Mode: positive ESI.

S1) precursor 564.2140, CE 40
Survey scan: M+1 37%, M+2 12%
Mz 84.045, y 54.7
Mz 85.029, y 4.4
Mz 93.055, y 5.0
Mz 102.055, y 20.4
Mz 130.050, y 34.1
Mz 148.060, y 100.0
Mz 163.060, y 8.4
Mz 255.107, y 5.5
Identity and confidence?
By mass alone: 130.050 C5H8NO3+, 102.055 C4H8NO2+, 84.045 C4H6NO+. Possible markers: 84.045 (glutamate or glutamine fragment). Retention 82 s.

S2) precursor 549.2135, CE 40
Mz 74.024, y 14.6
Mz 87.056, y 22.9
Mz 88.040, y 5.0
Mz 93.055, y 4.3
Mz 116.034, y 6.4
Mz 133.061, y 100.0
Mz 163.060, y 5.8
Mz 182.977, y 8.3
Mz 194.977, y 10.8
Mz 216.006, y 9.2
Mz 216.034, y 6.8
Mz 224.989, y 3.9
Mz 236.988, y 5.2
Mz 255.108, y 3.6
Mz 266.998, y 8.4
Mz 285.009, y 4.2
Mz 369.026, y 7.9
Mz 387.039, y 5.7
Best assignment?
By mass alone: 116.034 C4H6NO3+, 87.056 C3H7N2O+, 74.024 C2H4NO2+. Retention 82 s.

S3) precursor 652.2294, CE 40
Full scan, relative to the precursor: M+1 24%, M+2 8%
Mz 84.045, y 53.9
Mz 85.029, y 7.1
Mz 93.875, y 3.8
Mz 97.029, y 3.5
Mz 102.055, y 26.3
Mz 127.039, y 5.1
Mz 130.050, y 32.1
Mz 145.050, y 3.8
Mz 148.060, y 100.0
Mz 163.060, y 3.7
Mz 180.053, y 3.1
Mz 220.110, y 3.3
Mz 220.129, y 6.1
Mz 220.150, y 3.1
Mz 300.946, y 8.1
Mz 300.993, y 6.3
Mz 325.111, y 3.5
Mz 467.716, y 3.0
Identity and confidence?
By mass alone: 130.050 C5H8NO3+, 102.055 C4H8NO2+, 85.029 C4H5O2+, 84.045 C4H6NO+. Possible markers: 84.045 (glutamate or glutamine fragment). Retention 82 s.

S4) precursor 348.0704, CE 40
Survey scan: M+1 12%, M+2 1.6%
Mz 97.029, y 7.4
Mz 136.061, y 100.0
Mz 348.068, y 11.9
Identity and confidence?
Likely adenosine 5'-monophosphate, Nc1ncnc2c1ncn2C1OC(COP(=O)(O)O)C(O)C1O (C10H14N5O7P, [M+H]+). Likely class: Purine nucleotides. Retention 83 s.
Possible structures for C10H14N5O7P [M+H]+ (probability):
adenosine 5'-monophosphate, Nc1ncnc2c1ncn2C1OC(COP(=O)(O)O)C(O)C1O 0.79
2'-Adenylic acid, Nc1ncnc2c1ncn2C1OC(CO)C(O)C1OP(=O)(O)O 0.05
3'-AMP, Nc1ncnc2c1ncn2C1OC(CO)C(OP(=O)(O)O)C1O 0.04
7-(5-O-phosphono-ribofuranosyl)-7H-purin-2-amine, N=c1nc2ncn(C3OC(COP(=O)(O)O)C(O)C3O)c2c[nH]1 0.03
something else 0.09
Annotated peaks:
348.068 C10H15N5O7P+ precursor
97.029 C5H5O2+

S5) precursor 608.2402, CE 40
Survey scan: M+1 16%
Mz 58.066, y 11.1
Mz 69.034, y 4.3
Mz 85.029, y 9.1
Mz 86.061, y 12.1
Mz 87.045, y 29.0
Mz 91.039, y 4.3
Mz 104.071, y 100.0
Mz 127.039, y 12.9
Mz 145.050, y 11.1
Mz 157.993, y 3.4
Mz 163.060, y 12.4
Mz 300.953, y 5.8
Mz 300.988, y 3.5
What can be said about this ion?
Best ion formula, uncertain: C22H42NO18+. Retention 83 s.
Annotated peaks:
300.953 C2H5O17+
163.060 C6H11O5+
145.050 C6H9O4+
127.039 C6H7O3+
91.039 C3H7O3+
87.045 C4H7O2+
85.029 C4H5O2+
69.034 C4H5O+

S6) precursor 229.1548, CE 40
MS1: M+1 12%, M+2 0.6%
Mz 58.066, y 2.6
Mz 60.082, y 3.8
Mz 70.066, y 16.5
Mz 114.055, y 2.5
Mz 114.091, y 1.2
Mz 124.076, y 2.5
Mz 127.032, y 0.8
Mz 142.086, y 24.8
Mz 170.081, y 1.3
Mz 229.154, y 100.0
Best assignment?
Likely Tmap, CC(C(=O)N1CCCC1C(=O)[O-])[N+](C)(C)C (C11H21N2O3, [M]+). Retention 84 s.
Possible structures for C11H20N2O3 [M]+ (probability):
Tmap, CC(C(=O)N1CCCC1C(=O)[O-])[N+](C)(C)C 0.70
something else 0.30
Annotated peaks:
229.154 C11H21N2O3+ precursor
170.081 C8H12NO3+ (C3H9N lost)
142.086 C7H12NO2+ (C4H9NO lost)
124.076 C7H10NO+
114.091 C6H12NO+
114.055 C5H8NO2+
70.066 C4H8N+ pyrrolinium (proline/pyrrolidine immonium)
60.082 C3H10N+ protonated trimethylamine
58.066 C3H8N+

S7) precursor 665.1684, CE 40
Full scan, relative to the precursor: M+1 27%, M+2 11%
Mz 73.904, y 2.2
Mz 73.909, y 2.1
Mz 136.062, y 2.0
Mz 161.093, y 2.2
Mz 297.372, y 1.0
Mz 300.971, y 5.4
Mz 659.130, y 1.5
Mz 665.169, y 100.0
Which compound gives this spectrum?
Composition C25H38KO18+; not identified further. Another ion of the same compound would help confirm this. Retention 84 s.

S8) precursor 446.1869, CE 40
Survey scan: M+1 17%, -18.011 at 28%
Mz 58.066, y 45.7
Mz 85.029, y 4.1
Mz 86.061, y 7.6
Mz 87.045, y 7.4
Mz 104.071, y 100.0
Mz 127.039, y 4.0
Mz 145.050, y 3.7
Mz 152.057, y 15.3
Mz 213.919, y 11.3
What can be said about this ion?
By mass alone: 104.071 C4H10NO2+, 87.045 C4H7O2+, 86.061 C4H8NO+, 58.066 C3H8N+. Retention 84 s.

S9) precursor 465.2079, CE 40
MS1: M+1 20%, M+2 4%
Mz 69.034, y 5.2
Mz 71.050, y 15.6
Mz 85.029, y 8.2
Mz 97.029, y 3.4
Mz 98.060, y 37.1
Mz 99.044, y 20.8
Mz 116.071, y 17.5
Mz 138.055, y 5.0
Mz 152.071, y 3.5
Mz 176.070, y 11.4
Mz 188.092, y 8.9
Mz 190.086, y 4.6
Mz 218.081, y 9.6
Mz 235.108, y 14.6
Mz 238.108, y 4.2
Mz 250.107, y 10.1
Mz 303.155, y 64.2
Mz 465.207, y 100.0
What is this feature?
[M+H]+ of C19H32N2O11; a weak lead is COC1=C(NC(CCC(N)=O)COC2OC(CO)C(O)C(O)C2O)CC(O)(CO)CC1=O or something close to it. Retention 84 s.
Possible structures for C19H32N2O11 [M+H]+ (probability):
COC1=C(NC(CCC(N)=O)COC2OC(CO)C(O)C(O)C2O)CC(O)(CO)CC1=O 0.26
COC1=C(NC(CCC(N)=O)COC2C(CO)OC(O)C(O)C2O)CC(O)(CO)CC1=O 0.13
something else 0.61
Annotated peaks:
465.207 C19H33N2O11+ precursor
303.155 C13H23N2O6+
250.107 C13H16NO4+
238.108 C12H16NO4+
235.108 C12H15N2O3+
218.081 C12H12NO3+
190.086 C11H12NO2+
188.092 C8H14NO4+
176.070 C10H10NO2+
152.071 C8H10NO2+
138.055 C7H8NO2+
116.071 C5H10NO2+
99.044 C5H7O2+
98.060 C5H8NO+
97.029 C5H5O2+
85.029 C4H5O2+
71.050 C4H7O+
69.034 C4H5O+

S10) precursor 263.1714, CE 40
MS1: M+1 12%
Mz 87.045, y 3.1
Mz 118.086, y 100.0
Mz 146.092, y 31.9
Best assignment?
Formula candidates: C10H23N4O4+ 0.85. The first would be C10H22N4O4 as [M+H]+. If C10H23N4O4+: assigned ions: 146.092 C5H12N3O2+, 118.086 C5H12NO2+. Retention 84 s.

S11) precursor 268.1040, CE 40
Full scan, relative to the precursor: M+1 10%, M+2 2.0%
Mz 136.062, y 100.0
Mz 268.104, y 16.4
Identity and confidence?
[M+H]+ of C10H13N5O4; probably Adenosine, Nc1ncnc2c1ncn2C1OC(CO)C(O)C1O or a near isomer. Retention 84 s.
Possible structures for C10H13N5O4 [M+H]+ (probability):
Adenosine, Nc1ncnc2c1ncn2C1OC(CO)C(O)C1O 0.45
something else 0.55
Annotated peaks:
268.104 C10H14N5O4+ precursor
136.062 C5H6N5+

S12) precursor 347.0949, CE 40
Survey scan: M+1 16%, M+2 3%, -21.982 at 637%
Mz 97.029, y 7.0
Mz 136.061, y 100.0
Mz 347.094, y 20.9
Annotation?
Composition C12H20NaO10+; not identified further. Another ion of the same compound would help confirm this. Much of the strong signal is not assigned to this ion. Retention 85 s.

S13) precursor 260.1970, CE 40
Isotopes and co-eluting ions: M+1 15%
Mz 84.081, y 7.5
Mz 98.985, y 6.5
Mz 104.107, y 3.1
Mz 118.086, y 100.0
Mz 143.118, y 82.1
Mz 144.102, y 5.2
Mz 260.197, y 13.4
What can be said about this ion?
Best ion formula, uncertain: C12H26N3O3+. Retention 85 s.
Annotated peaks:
260.197 C12H26N3O3+ precursor
144.102 C7H14NO2+
143.118 C7H15N2O+
118.086 C5H12NO2+
84.081 C5H10N+

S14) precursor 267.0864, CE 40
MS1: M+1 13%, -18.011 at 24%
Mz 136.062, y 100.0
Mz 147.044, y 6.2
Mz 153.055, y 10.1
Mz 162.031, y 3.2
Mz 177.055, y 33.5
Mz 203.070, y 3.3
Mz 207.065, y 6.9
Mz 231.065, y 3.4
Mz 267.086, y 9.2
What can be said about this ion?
Best ion formula, uncertain: C13H15O6+. Another ion of the same compound would help confirm this. Much of the strong signal is not assigned to this ion. Retention 85 s.

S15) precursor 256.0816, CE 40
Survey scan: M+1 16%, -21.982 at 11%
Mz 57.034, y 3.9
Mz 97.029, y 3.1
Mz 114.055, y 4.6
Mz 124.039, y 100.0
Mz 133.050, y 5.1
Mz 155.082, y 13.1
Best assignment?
Tentatively ribosylnicotinic acid, O=C([O-])c1ccc[n+](C2OC(CO)C(O)C2O)c1 (C11H13NO6, [M+H]+). Retention 85 s.
Possible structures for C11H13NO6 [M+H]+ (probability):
ribosylnicotinic acid, O=C([O-])c1ccc[n+](C2OC(CO)C(O)C2O)c1 0.69
O=C([O-])c1ccc[n+](C2OCC(O)C(O)C2O)c1 0.06
something else 0.25
Annotated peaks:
133.050 C5H9O4+
124.039 C6H6NO2+
114.055 C5H8NO2+

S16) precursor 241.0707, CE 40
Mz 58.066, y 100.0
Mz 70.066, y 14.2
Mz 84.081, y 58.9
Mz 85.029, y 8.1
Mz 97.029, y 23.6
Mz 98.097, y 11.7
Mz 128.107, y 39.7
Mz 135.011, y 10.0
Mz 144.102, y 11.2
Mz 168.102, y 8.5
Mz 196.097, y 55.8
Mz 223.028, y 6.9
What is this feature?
By mass alone: 97.029 C5H5O2+, 85.029 C4H5O2+, 70.066 C4H8N+, 58.066 C3H8N+. The spectrum may be mixed. Retention 85 s.

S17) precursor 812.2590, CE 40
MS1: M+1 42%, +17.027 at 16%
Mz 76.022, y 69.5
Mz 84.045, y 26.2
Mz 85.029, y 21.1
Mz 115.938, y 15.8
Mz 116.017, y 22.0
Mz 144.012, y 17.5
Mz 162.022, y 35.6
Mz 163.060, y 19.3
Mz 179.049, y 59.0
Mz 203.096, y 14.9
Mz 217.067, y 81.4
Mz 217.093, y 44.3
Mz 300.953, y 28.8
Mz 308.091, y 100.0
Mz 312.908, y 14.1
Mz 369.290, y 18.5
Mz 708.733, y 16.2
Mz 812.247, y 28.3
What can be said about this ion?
By mass alone: 85.029 C4H5O2+, 84.045 C4H6NO+. Possible markers: 84.045 (glutamate or glutamine fragment). Retention 85 s.

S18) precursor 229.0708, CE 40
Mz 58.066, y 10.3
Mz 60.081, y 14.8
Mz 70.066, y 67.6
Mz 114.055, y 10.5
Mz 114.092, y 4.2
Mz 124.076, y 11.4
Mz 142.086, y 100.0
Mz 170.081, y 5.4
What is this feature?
By mass alone: 70.066 C4H8N+, 58.066 C3H8N+. Possible markers: 70.066 (proline immonium). The spectrum may be mixed. Retention 85 s.

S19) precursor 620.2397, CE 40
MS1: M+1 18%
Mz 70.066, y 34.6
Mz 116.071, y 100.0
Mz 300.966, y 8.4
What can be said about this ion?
Best ion formula, uncertain: C23H42NO18+. Retention 86 s.
Annotated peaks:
116.071 C5H10NO2+
70.066 C4H8N+

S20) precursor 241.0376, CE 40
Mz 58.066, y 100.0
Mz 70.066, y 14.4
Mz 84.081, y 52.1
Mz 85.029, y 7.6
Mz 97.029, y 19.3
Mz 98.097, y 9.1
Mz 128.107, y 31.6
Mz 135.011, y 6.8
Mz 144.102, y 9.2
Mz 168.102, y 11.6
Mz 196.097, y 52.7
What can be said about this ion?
By mass alone: 97.029 C5H5O2+, 85.029 C4H5O2+, 70.066 C4H8N+. The spectrum may be mixed. Retention 86 s.

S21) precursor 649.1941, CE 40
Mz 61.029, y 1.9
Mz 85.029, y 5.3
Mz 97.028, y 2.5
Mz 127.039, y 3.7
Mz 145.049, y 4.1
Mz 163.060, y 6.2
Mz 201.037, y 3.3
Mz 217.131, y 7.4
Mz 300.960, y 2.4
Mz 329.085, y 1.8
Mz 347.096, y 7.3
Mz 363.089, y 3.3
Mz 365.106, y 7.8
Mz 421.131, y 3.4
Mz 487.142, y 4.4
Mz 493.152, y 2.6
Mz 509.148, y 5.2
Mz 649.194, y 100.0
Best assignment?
[M+Na]+ of C25H38O18; a weak lead is COc1cc(OC2OC(COC3OC(COC4OC(CO)C(O)C(O)C4O)C(O)C(O)C3O)C(O)C(O)C2O)ccc1O or something close to it. The spectrum may be mixed. Retention 86 s.
Annotated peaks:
649.194 C25H38NaO18+ precursor
509.148 C18H30NaO15+
493.152 C18H30NaO14+
487.142 C19H28NaO13+
421.131 C15H26NaO12+
365.106 C12H22NaO11+
363.089 C12H20NaO11+
347.096 C12H20NaO10+
329.085 C12H18NaO9+
201.037 C6H10NaO6+
163.060 C6H11O5+
145.049 C6H9O4+
127.039 C6H7O3+
97.028 C5H5O2+
85.029 C4H5O2+
61.029 C2H5O2+

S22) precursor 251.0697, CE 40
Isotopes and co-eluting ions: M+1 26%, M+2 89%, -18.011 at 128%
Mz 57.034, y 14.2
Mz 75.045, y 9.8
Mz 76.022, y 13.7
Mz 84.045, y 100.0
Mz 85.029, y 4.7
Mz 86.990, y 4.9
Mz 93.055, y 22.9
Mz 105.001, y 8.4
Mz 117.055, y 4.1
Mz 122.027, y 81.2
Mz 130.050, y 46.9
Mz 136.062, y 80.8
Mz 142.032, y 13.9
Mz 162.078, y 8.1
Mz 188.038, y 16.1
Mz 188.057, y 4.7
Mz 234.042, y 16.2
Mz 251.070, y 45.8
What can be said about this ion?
Neutral losses: C5H7NO3 to 122.027. By mass alone: 130.050 C5H8NO3+, 93.055 C3H9O3+, 84.045 C4H6NO+, 75.045 C3H7O2+, 57.034 C3H5O+. Possible markers: 84.045 (glutamate or glutamine fragment). Retention 86 s.

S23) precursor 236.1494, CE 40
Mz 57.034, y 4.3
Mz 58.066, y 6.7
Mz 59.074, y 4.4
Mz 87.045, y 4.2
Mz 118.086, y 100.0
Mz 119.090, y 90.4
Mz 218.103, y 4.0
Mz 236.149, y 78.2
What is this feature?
Best ion formula, uncertain: C10H22NO5+. The spectrum may be mixed. Retention 86 s.
Annotated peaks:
236.149 C10H22NO5+ precursor
118.086 C5H12NO2+
87.045 C4H7O2+
58.066 C3H8N+
57.034 C3H5O+

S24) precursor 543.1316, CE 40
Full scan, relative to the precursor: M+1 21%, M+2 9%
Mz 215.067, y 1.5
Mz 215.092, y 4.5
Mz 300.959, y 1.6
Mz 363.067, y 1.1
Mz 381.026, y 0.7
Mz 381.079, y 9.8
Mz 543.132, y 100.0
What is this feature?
C21H28NaO15+; most likely C21H28O15 as [M+Na]+. No structure assigned. A better scan would help confirm this. Retention 86 s.
Annotated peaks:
543.132 C21H28NaO15+ precursor
381.079 C15H18NaO10+
215.092 C10H15O5+

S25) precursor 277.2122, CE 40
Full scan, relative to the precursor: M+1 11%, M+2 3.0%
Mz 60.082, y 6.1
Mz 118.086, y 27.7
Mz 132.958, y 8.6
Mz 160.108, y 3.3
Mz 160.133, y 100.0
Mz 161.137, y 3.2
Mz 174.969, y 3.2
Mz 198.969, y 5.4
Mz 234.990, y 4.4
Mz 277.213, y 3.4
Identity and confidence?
Formula candidates: C13H29N2O4+ 0.55. If C13H29N2O4+: fragments: 160.133 C8H18NO2+, 118.086 C5H12NO2+, 60.082 C3H10N+. Retention 86 s.

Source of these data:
Organism or sample type: Triticum aestivum
Instrument: Thermo Q Exactive HF-X Orbitrap
Sample: method: positive polarity, C18; strain: Zhengmai 7698; material: grain; extract: 80% methanol; chromatography: Reversed phase; Thermo Hypersil GOLD C18 (100 x 2.1mm, 1.9um); cultivar: ZM7698
Data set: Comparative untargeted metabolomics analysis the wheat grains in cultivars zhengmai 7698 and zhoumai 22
